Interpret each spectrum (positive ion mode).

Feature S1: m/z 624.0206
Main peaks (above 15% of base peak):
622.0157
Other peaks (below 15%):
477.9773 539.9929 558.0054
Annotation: Reads as inorganic or metal-containing ion. RT 620 s.

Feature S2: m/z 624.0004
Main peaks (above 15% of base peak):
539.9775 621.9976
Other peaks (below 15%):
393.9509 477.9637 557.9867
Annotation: Reads as inorganic or metal-containing ion. RT 621 s.

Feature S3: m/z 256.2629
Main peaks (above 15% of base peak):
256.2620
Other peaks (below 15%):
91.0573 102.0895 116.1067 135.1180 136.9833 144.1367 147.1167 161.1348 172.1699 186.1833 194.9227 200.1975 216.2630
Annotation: Ion C16H34NO+, likely [M+H]+ of C16H33NO; structure open. RT 628 s.

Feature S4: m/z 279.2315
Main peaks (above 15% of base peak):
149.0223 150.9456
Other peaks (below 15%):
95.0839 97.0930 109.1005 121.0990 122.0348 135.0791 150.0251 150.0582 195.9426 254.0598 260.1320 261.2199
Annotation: Ion formula probably C18H31O2+. Some main peaks are unassigned, so the spectrum may be mixed. RT 628 s.

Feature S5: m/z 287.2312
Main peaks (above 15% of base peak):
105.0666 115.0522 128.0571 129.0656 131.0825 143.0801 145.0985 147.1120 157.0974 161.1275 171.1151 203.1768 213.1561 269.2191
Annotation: Mass differences fit H2O to 269.2191. RT 658 s.

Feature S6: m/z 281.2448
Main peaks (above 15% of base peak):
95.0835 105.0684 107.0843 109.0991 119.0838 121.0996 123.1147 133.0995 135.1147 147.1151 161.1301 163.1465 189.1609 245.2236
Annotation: Composition C18H33O2+; not identified further. This scan alone may not settle the call. Some main peaks are unassigned, so the spectrum may be mixed. RT 659 s.

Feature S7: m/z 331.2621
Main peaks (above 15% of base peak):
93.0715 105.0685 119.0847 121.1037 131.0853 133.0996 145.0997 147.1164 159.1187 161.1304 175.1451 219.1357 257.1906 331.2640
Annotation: Composition C22H35O2+; not identified further. RT 667 s.

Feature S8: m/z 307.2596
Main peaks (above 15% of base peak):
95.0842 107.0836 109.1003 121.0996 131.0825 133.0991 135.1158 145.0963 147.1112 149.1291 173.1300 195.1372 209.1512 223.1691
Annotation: Composition C20H35O2+; not identified further. This scan alone may not settle the call. Some main peaks are unassigned, so the spectrum may be mixed. RT 678 s.

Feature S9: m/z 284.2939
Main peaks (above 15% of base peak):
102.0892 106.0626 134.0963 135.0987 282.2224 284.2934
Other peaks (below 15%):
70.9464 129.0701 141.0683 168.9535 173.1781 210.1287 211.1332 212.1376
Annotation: Ion formula probably C18H38NO+. RT 686 s.

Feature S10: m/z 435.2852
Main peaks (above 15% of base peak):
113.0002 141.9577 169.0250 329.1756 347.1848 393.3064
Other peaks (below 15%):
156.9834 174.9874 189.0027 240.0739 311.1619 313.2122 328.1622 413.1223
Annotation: Ion formula probably C22H44O6P+. This scan alone may not settle the call. Some main peaks are unassigned, so the spectrum may be mixed. RT 687 s.

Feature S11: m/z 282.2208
Main peaks (above 15% of base peak):
134.0962 [C9H12N+] 282.2207 [C20H28N+ precursor]
Other peaks (below 15%):
135.0985 210.1273 [C15H16N+ loss of C5H12] 211.1340
Annotation: Tentatively N-phenyl-4-(2,4,4-trimethylpentan-2-yl)aniline, CC(C)(C)CC(C)(C)c1ccc(Nc2ccccc2)cc1 (C20H27N, [M+H]+). Class: Benzene and substituted derivatives. RT 688 s.
Ranked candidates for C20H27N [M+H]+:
- N-phenyl-4-(2,4,4-trimethylpentan-2-yl)aniline, CC(C)(C)CC(C)(C)c1ccc(Nc2ccccc2)cc1: 54%
- DBDPA, CC(C)(C)c1ccc(Nc2ccc(C(C)(C)C)cc2)cc1: 10%
- 4-(2-methylheptan-2-yl)-N-phenylaniline, CCCCCC(C)(C)c1ccc(Nc2ccccc2)cc1: 6%
- other: 30%

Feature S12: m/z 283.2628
Main peaks (above 15% of base peak):
93.0693 [C7H9+] 95.0859 [C7H11+] 97.0647 [C6H9O+] 97.1005 [C7H13+] 107.0853 [C8H11+] 109.1012 [C8H13+] 121.0999 [C9H13+] 134.0979 135.1165 [C10H15+] 149.1321 [C11H17+] 153.1244 163.1478 181.1582 [C12H21O+] 247.2410 [C18H31+ loss of 2 H2O]
Annotation: Ion C18H35O2+, likely [M+H]+ of C18H34O2; structure open. This scan alone may not settle the call. RT 693 s.

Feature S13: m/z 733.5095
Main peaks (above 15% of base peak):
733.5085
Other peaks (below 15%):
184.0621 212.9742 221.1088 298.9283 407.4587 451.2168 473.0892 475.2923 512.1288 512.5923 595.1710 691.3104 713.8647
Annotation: Ion formula probably C41H75NaO7P+. Another ion of the same compound would help confirm this. RT 706 s.

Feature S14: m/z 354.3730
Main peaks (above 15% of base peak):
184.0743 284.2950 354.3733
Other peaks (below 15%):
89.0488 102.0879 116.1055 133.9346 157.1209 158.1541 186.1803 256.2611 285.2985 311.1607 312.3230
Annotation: Candidate ion formulas, none certain: C23H48NO+, score 0.61. Top candidate: [M+H]+ of C23H47NO. Assuming C23H48NO+: assigned ions: 312.3230 C20H42NO+, 284.2950 C18H38NO+, 256.2611 C16H34NO+, 158.1541 C9H20NO+, 116.1055 C6H14NO+. RT 777 s.

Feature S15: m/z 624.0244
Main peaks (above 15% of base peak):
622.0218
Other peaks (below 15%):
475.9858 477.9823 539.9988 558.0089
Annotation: Reads as inorganic or metal-containing ion. RT 783 s.

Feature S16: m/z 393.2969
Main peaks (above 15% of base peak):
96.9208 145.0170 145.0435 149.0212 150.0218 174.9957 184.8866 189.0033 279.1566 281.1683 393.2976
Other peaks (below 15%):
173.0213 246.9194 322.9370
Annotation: Ion formula probably C22H42NaO4+. The call may need more than this one scan. Some main peaks are unassigned, so the spectrum may be mixed. RT 792 s.

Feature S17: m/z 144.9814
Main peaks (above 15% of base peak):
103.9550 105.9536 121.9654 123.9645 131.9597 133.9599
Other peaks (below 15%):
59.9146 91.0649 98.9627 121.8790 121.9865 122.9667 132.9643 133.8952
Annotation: Reads as inorganic or metal-containing ion. RT 793 s.

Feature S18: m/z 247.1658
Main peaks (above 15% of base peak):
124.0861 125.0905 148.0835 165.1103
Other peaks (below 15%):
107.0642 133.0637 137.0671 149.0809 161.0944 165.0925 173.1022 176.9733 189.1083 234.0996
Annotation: Ion formula probably C12H19N6+. This scan alone may not settle the call. Some main peaks are unassigned, so the spectrum may be mixed. RT 797 s.

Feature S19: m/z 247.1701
Main peaks (above 15% of base peak):
107.0598 124.0883 148.0887
Other peaks (below 15%):
95.0840 [C7H11+] 97.0694 107.0882 124.0369 125.0929 140.9931 149.0918 160.9133 165.1154 181.1072 245.1496
Annotation: Composition C16H23O2+; not identified further. This scan alone may not settle the call. RT 808 s.

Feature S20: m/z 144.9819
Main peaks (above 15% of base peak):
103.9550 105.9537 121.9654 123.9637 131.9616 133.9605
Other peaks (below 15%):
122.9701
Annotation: Reads as inorganic or metal-containing ion. RT 887 s.

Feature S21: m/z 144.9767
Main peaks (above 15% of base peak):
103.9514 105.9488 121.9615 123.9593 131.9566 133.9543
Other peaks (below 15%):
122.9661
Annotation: Reads as inorganic or metal-containing ion. RT 973 s.

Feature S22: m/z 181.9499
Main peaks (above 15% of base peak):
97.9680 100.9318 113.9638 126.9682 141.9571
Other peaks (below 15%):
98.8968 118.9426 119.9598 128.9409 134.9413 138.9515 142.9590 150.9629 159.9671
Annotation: Reads as inorganic or metal-containing ion. RT 994 s.

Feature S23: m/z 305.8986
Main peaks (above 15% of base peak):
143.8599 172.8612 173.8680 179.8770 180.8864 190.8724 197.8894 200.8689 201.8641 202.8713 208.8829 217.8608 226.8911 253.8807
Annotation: Reads as inorganic or metal-containing ion. RT 1009 s.

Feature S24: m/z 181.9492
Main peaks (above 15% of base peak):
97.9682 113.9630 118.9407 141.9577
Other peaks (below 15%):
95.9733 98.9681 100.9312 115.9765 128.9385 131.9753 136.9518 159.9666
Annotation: Reads as inorganic or metal-containing ion. RT 1017 s.

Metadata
Source: Homo sapiens
Acquired on: maXis
Preparation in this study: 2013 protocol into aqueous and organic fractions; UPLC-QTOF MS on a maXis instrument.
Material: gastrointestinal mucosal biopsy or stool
Method: aqueous extract, maXis
Study: Human dataset
MassIVE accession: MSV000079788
